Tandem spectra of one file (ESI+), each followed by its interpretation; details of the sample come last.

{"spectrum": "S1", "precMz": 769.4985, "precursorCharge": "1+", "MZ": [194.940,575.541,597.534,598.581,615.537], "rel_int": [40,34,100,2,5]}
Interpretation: Ion formula probably C42H74O10P+. This scan alone may not settle the call. It comes off at 2595 s.

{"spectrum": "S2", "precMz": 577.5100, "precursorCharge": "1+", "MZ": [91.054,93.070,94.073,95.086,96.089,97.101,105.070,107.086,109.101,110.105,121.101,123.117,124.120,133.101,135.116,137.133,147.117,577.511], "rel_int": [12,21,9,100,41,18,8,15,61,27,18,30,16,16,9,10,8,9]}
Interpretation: By mass alone: 147.117 C11H15+, 137.133 C10H17+, 135.116 C10H15+, 133.101 C10H13+, 123.117 C9H15+, 121.101 C9H13+, 109.101 C8H13+, 107.086 C8H11+, 105.070 C8H9+, 97.101 C7H13+, 95.086 C7H11+, 93.070 C7H9+, 91.054 C7H7+. It comes off at 2591 s.

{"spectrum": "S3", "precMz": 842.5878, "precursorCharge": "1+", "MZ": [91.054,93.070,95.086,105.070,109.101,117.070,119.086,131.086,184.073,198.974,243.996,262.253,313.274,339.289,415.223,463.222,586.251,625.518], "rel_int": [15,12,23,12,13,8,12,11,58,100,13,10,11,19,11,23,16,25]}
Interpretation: Tentatively the lipid PC 38:4;O2 (C46H84NO10P, [M+H]+). This spectrum alone may not be enough to confirm it. It comes off at 2598 s.
Fragment ions: 415.223: C21H36O6P+; 339.289: C21H39O3+; 313.274: C19H37O3+; 262.253: C18H32N+; 184.073: C5H15NO4P+; 131.086: C10H11+; 119.086: C9H11+; 117.070: C9H9+; 109.101: C8H13+; 105.070: C8H9+; 95.086: C7H11+; 93.070: C7H9+; 91.054: C7H7+

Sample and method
Species: Mus musculus
Acquired on: LTQ Orbitrap Velos
Study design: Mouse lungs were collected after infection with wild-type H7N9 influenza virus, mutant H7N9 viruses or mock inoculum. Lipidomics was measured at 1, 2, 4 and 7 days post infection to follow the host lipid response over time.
This injection: time: 7 days; method: lipidomics LC-MS/MS positive mode, LTQ Orbitrap Velos; material: lung
Data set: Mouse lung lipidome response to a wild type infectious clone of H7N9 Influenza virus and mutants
Keywords: omics, lipidomics, H7N9
